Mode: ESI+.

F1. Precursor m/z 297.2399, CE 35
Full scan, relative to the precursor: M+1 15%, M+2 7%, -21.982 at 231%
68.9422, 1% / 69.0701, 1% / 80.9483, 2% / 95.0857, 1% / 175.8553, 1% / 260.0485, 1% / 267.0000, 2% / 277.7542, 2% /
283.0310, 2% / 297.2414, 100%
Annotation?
Composition C16H34NaO3+; not identified further. This ion alone may not settle the call. Retention 8.8 min.

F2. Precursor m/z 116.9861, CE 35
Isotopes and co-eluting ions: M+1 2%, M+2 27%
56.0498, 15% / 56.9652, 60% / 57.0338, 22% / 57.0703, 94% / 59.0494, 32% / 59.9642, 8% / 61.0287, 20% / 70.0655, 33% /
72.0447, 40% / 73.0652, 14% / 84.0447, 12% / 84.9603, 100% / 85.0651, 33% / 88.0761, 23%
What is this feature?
Likely inorganic or metal-containing ion. This scan alone may not settle the call. (p = 0.78). Retention 8.8 min.

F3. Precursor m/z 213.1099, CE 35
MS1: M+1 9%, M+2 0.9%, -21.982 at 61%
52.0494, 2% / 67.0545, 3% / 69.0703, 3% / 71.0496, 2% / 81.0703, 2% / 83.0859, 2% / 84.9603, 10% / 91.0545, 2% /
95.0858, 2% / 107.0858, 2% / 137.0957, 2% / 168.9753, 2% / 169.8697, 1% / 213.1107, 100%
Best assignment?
Best ion formula, uncertain: C9H18NaO4+. Retention 8.9 min.

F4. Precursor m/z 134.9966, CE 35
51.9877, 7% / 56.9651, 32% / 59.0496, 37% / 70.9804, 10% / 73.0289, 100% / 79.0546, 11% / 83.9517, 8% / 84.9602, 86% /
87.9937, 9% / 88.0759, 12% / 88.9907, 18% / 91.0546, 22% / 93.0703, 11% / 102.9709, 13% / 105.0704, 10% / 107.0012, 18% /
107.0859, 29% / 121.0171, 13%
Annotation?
Likely metal adduct ion. This scan alone may not settle the call. (p = 0.83) The spectrum may be mixed. Retention 8.8 min.

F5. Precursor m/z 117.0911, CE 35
56.9652, 65% / 57.0338, 40% "C3H5O+ (loss of C3H8O)" / 57.0703, 100% "C4H9+ (loss of C2H4O2)" / 59.0494, 38% "C3H7O+ (loss of C3H6O)" / 61.0287, 27% "C2H5O2+ (loss of C4H8)" / 70.9807, 11% / 72.0449, 45% / 84.9602, 84% /
85.0652, 27% "C5H9O+ (loss of CH4O)" / 117.0916, 82% "C6H13O2+ (precursor)"
What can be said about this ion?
Ion C6H13O2+, likely [M+H]+ of C6H12O2; structure open. (p = 0.89) The spectrum may be mixed. Retention 8.9 min.
Candidates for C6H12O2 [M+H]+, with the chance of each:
- Methyl (R)-2-methylbutanoate, CCC(C)C(=O)OC (0.47)
- Methyl isovalerate, COC(=O)CC(C)C (0.06)
- Methyl pentanoate, CCCCC(=O)OC (0.04)
- not listed (0.43)

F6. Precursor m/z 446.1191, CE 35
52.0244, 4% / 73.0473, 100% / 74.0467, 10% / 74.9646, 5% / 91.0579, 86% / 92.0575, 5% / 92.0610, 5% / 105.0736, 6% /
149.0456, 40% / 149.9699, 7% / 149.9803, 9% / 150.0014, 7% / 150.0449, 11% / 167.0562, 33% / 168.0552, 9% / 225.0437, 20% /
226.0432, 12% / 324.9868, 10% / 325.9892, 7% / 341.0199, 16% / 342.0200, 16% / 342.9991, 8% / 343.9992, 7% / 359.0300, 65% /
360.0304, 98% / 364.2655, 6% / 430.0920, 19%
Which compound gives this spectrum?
Likely siloxane background ion. (p = 0.95). Retention 8.9 min.

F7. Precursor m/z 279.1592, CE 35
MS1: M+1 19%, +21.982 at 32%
57.0703, 9% "C4H9+" / 59.0494, 3% / 73.0287, 1% / 103.0759, 2% / 121.0289, 5% "C7H5O2+" / 139.1123, 3% / 149.0240, 100% "C8H5O3+" / 201.0471, 2% /
219.0579, 3% / 279.1585, 2% "C16H23O4+ (precursor)"
Identity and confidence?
[M+H]+ of C16H22O4; probably Dibutyl phthalate, CCCCOC(=O)c1ccccc1C(=O)OCCCC or a near isomer. Class: Benzene and substituted derivatives. (p = 0.82). Retention 8.9 min.
Candidates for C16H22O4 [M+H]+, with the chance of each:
- Dibutyl phthalate, CCCCOC(=O)c1ccccc1C(=O)OCCCC (0.82)
- Diisobutyl phthalate, CC(C)COC(=O)c1ccccc1C(=O)OCC(C)C (0.06)
- not listed (0.12)

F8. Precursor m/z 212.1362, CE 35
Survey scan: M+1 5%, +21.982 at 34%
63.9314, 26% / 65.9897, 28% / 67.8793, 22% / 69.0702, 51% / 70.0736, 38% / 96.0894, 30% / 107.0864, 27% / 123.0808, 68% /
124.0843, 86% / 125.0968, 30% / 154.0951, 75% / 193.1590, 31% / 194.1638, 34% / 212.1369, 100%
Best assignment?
Composition C12H19O3+; not identified further. The selected precursor is its M+1 isotope peak. Retention 8.8 min.

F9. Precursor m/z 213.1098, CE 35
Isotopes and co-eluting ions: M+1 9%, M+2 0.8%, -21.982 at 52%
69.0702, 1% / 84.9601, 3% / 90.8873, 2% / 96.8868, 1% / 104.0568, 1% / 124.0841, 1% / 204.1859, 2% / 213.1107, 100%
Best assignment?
Composition C9H18NaO4+; not identified further. This ion alone may not settle the call. Retention 8.8 min.

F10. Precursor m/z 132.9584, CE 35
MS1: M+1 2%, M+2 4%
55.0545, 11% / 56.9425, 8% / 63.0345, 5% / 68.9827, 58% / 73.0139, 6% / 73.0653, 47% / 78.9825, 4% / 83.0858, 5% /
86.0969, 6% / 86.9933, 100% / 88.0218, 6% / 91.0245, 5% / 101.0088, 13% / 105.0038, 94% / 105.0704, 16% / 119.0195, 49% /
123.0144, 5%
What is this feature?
Unknown. Retention 8.8 min.

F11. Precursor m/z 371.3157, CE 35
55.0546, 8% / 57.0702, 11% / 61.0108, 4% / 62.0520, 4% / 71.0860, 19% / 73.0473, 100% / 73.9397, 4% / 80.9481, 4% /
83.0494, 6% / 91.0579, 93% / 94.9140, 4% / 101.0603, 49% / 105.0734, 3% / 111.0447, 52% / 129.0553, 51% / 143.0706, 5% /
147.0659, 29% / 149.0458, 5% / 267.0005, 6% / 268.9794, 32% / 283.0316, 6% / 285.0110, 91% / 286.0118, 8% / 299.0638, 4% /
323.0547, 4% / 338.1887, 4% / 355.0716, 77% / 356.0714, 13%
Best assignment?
Composition C22H43O4+; not identified further. Some main peaks are unassigned, so the spectrum may be mixed. The spectrum may be mixed. Retention 8.8 min.

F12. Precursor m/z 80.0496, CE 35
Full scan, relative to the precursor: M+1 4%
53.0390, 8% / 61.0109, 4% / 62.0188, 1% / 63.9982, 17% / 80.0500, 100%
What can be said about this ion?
Best ion formula, uncertain: C5H6N+. Retention 8.8 min.

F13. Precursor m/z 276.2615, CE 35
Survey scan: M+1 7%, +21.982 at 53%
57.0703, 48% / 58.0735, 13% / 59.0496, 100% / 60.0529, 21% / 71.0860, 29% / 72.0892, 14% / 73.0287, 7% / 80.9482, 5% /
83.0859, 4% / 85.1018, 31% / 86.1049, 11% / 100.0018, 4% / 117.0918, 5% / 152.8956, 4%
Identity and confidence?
Ion C16H35O3+, likely [M+H]+ of C16H34O3; structure open. The selected precursor is its M+1 isotope peak. (p = 0.92). Retention 8.8 min.

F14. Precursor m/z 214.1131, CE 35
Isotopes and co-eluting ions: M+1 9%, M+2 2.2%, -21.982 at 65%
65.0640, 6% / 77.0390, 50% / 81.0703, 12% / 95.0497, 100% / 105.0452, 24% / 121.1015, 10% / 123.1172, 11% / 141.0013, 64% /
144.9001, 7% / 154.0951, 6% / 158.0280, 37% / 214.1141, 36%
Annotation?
Unassigned. Retention 8.9 min.

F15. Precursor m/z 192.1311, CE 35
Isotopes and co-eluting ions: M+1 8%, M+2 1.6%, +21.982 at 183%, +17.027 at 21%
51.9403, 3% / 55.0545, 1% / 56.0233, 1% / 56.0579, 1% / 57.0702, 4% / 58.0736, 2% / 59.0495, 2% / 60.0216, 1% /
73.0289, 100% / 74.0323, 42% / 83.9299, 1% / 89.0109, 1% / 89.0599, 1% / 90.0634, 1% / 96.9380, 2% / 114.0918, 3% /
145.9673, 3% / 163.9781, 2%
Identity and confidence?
Ion C9H19O4+, likely [M+H]+ of C9H18O4; structure open. The selected precursor is its M+1 isotope peak. (p = 0.88). Retention 8.8 min.

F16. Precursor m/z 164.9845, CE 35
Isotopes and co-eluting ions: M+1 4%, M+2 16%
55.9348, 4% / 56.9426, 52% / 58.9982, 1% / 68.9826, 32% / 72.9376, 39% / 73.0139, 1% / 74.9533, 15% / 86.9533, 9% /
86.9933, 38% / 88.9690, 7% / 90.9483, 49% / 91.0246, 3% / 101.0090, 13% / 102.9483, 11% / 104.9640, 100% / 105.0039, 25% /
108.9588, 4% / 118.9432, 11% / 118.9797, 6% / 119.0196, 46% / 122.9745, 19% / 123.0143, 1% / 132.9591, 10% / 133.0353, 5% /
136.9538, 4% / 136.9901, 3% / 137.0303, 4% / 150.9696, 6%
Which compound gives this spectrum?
Likely inorganic or metal-containing ion. (p = 0.80). Retention 8.8 min.

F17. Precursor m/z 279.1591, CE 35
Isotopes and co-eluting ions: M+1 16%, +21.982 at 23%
57.0703, 9% "C4H9+" / 59.0494, 2% / 103.0759, 1% / 121.0292, 4% "C7H5O2+" / 149.0240, 100% "C8H5O3+" / 201.0466, 1% / 219.0578, 6%
Which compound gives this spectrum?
[M+H]+ of C16H22O4; probably Dibutyl phthalate, CCCCOC(=O)c1ccccc1C(=O)OCCCC or a near isomer. Class: Benzene and substituted derivatives. (p = 0.82). Retention 8.8 min.
Candidates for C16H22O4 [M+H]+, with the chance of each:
- Dibutyl phthalate, CCCCOC(=O)c1ccccc1C(=O)OCCCC (0.82)
- Diisobutyl phthalate, CC(C)COC(=O)c1ccccc1C(=O)OCC(C)C (0.06)
- not listed (0.12)

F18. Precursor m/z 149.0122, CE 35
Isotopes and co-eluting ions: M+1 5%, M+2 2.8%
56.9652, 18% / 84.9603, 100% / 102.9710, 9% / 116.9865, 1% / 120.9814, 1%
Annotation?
Probably not a sample metabolite as such: calcium adduct ion, CaC3H9O4+. (p = 0.96). Retention 8.8 min.

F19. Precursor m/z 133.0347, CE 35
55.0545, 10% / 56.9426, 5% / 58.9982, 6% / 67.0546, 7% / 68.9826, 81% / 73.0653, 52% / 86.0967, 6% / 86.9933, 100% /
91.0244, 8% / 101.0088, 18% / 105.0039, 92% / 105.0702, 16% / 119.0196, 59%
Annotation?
Probably not a sample metabolite as such: magnesium adduct ion, MgC3H9O4+. (p = 0.97) The spectrum may be mixed. Retention 8.8 min.

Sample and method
Organism or sample type: Vibrio cholerae
Mass spectrometer: Thermo Fusion Orbitrap
Study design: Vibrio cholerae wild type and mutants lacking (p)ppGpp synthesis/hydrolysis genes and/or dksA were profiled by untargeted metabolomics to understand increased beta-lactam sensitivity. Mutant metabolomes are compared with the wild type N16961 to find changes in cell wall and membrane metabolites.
Method: rp pos
Material: bacterial cells
Strain: N16961 background
Genotype: wild type
Study: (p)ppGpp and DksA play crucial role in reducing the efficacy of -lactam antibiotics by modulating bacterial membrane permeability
